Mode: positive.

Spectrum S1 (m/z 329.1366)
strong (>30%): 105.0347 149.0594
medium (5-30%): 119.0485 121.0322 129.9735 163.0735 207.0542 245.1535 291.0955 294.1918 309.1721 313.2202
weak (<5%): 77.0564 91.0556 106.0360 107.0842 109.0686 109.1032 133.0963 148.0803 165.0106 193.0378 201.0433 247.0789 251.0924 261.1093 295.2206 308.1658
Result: Likely formula C19H20O5 ([M+H]+, ion C19H21O5+). It comes off at 404 s.

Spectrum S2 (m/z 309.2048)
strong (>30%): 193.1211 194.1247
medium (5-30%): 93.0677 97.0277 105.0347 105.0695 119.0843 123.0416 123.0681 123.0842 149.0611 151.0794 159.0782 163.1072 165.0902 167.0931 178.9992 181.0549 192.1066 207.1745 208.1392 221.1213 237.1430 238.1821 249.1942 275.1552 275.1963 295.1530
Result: Ion formula probably C18H29O4+. (p = 0.84). It comes off at 406 s.
Assigned peaks: 97.0277: C5H5O2+ | 105.0695: C8H9+ | 119.0843: C9H11+ loss of C9H18O4 | 165.0902: C10H13O2+ loss of C8H16O2 | 193.1211: C12H17O2+ loss of C6H12O2 | 207.1745: C14H23O+ loss of C4H6O3

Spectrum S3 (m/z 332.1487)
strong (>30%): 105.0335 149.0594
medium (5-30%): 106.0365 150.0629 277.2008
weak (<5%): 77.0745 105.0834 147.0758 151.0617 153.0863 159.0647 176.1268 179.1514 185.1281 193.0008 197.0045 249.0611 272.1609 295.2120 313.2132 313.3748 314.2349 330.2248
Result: Ion formula probably C18H22NO5+. This ion alone may not settle the call. (p = 0.79). It comes off at 407 s.
Assigned peaks: 105.0335: C7H5O+ | 149.0594: C9H9O2+ loss of C9H13NO3

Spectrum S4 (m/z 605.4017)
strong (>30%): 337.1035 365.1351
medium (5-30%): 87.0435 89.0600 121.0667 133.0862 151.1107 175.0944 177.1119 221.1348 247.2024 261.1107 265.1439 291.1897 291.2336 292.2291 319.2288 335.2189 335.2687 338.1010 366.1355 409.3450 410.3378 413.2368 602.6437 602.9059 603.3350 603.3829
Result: Fragments with one fitting formula: 133.0862 C6H13O3+, 89.0600 C4H9O2+, 87.0435 C4H7O2+. Possible markers: 133.0862 (polyethylene glycol unit). Formula: undetermined. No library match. It comes off at 409 s.

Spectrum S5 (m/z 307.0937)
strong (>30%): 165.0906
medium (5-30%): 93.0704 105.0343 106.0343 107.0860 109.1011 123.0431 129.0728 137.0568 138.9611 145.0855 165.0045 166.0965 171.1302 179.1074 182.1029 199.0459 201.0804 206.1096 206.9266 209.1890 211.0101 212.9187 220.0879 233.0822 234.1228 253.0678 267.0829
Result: Likely formula C17H16O4 ([M+Na]+, ion C17H16NaO4+). A better scan would help confirm this. (p = 0.78). It comes off at 409 s.
Assigned peaks: 93.0704: C7H9+ | 107.0860: C8H11+ | 123.0431: C7H7O2+ loss of C10H9NaO2 | 137.0568: C6H10NaO2+ loss of C11H6O2 | 165.0906: C10H13O2+ loss of C7H3NaO2
Chance of each structure for C17H16O4 [M+Na]+: CC(COC(=O)c1ccccc1)OC(=O)c1ccccc1, p=33% | 3-benzoyloxypropyl benzoate, O=C(OCCCOC(=O)c1ccccc1)c1ccccc1, p=3% | not listed, p=64%

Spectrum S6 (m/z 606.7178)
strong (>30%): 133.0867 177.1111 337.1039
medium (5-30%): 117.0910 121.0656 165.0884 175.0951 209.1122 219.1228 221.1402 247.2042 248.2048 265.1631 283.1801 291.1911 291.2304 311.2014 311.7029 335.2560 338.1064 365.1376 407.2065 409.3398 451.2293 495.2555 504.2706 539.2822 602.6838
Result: Fragments with one fitting formula: 117.0910 C6H13O2+. Formula: undetermined. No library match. It comes off at 410 s.

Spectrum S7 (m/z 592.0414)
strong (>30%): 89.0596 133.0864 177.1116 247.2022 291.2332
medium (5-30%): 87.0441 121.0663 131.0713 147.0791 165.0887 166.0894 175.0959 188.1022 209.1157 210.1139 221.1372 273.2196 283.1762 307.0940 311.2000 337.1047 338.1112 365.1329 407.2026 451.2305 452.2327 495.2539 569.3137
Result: Fragments with one fitting formula: 89.0596 C4H9O2+, 87.0441 C4H7O2+. Possible markers: 89.0596 (polyethylene glycol unit). Formula: undetermined. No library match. It comes off at 411 s.

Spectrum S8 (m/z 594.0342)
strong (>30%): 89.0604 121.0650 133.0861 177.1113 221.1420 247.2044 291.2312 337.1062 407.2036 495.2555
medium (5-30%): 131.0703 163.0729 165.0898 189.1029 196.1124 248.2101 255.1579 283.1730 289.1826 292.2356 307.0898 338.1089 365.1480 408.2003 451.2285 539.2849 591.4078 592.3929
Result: Fragments with one fitting formula: 133.0861 C6H13O3+, 131.0703 C6H11O3+, 121.0650 C8H9O+. Possible markers: 133.0861 (polyethylene glycol unit). Formula: undetermined. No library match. It comes off at 411 s.

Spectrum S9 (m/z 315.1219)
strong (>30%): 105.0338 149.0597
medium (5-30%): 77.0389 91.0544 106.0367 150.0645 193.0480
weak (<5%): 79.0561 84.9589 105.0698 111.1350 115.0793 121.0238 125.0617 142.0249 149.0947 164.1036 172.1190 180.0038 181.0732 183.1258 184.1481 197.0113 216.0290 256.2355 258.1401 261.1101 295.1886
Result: [M+H]+ of C18H18O5; probably Diethylene glycol dibenzoate, O=C(OCCOCCOC(=O)c1ccccc1)c1ccccc1 or a near isomer. (p = 0.81). It comes off at 412 s.
Assigned peaks: 77.0389: C6H5+ | 91.0544: C7H7+ | 105.0338: C7H5O+ | 105.0698: C8H9+ | 149.0597: C9H9O2+ loss of C9H10O3 | 149.0947: C10H13O+ loss of C8H6O4 | 193.0480: C10H9O4+ loss of C8H10O
Chance of each structure for C18H18O5 [M+H]+: Diethylene glycol dibenzoate, O=C(OCCOCCOC(=O)c1ccccc1)c1ccccc1, p=35% | not listed, p=65%

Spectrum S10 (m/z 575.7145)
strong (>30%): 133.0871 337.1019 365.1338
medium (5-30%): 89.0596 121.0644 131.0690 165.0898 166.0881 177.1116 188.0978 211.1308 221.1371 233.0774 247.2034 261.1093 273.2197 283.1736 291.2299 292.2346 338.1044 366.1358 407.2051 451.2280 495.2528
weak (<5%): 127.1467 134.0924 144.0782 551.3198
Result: Fragments with one fitting formula: 121.0644 C8H9O+, 89.0596 C4H9O2+. Formula: undetermined. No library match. It comes off at 412 s.

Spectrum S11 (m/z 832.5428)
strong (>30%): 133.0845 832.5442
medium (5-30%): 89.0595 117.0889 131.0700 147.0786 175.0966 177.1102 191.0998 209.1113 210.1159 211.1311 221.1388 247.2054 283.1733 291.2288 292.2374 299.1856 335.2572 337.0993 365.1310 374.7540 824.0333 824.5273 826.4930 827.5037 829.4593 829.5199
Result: Fragments with one fitting formula: 131.0700 C6H11O3+, 89.0595 C4H9O2+. Possible markers: 89.0595 (polyethylene glycol unit). Formula: undetermined. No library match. It comes off at 413 s.

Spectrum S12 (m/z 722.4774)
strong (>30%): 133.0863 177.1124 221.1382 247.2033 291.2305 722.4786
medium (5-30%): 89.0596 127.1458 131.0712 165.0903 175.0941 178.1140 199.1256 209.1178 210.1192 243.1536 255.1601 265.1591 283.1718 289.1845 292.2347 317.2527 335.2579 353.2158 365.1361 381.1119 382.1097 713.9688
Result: Fragments with one fitting formula: 133.0863 C6H13O3+, 89.0596 C4H9O2+. Possible markers: 133.0863 (polyethylene glycol unit), 89.0596 (polyethylene glycol unit). Formula: undetermined. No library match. It comes off at 416 s.

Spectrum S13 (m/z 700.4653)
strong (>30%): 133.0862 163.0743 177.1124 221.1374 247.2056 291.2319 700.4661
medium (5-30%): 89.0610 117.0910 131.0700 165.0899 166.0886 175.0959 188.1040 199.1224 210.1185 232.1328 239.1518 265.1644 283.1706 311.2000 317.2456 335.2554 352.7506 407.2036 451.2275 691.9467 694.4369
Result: Fragments with one fitting formula: 133.0862 C6H13O3+, 131.0700 C6H11O3+, 117.0910 C6H13O2+. Possible markers: 133.0862 (polyethylene glycol unit). Formula: undetermined. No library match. It comes off at 417 s.

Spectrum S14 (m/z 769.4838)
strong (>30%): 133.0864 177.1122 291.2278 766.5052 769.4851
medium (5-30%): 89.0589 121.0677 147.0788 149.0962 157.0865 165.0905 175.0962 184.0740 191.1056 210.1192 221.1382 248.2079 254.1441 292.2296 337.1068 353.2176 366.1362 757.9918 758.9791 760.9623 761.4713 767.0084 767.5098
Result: Fragments with one fitting formula: 149.0962 C10H13O+, 133.0864 C6H13O3+, 89.0589 C4H9O2+. Possible markers: 133.0864 (polyethylene glycol unit), 89.0589 (polyethylene glycol unit). Formula: undetermined. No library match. It comes off at 417 s.

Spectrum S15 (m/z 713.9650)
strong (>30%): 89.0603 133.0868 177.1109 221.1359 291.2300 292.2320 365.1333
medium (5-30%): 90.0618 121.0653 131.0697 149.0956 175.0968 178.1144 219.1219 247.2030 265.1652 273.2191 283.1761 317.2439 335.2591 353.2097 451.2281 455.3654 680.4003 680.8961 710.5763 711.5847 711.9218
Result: Fragments with one fitting formula: 121.0653 C8H9O+, 89.0603 C4H9O2+. Possible markers: 89.0603 (polyethylene glycol unit). Formula: undetermined. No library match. It comes off at 417 s.

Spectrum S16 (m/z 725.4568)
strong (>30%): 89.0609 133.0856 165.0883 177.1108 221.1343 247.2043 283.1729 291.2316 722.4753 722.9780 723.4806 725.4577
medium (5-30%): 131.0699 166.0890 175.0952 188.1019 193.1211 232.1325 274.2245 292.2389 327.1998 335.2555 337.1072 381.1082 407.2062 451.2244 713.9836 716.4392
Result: Fragments with one fitting formula: 133.0856 C6H13O3+, 131.0699 C6H11O3+. Possible markers: 133.0856 (polyethylene glycol unit). Formula: undetermined. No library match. It comes off at 418 s.

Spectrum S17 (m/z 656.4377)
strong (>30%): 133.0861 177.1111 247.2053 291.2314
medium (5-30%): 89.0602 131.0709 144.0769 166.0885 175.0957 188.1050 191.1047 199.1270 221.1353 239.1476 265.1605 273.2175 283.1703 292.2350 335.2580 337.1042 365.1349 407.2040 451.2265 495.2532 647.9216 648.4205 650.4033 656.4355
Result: Fragments with one fitting formula: 133.0861 C6H13O3+, 89.0602 C4H9O2+. Possible markers: 133.0861 (polyethylene glycol unit), 89.0602 (polyethylene glycol unit). Formula: undetermined. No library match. It comes off at 418 s.

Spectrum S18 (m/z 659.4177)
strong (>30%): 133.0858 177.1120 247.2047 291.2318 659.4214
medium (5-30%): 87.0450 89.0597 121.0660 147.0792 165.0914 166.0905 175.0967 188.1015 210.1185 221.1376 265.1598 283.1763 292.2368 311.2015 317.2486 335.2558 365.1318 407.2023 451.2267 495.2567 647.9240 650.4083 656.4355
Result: Fragments with one fitting formula: 133.0858 C6H13O3+, 89.0597 C4H9O2+. Possible markers: 133.0858 (polyethylene glycol unit), 89.0597 (polyethylene glycol unit). Formula: undetermined. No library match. It comes off at 419 s.

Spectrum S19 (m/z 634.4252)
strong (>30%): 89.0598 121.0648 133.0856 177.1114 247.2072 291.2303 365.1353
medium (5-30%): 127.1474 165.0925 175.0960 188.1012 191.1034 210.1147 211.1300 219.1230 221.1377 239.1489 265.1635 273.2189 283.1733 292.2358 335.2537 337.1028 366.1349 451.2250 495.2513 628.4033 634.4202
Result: Fragments with one fitting formula: 133.0856 C6H13O3+, 127.1474 C9H19+, 121.0648 C8H9O+, 89.0598 C4H9O2+. Possible markers: 133.0856 (polyethylene glycol unit), 89.0598 (polyethylene glycol unit). Formula: undetermined. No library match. It comes off at 420 s.

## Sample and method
Organism or sample type: Homo sapiens
MS platform: maXis
Study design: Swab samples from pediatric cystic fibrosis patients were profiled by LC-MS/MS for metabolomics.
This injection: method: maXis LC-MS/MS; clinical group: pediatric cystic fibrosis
Title: Pediatric CF samples
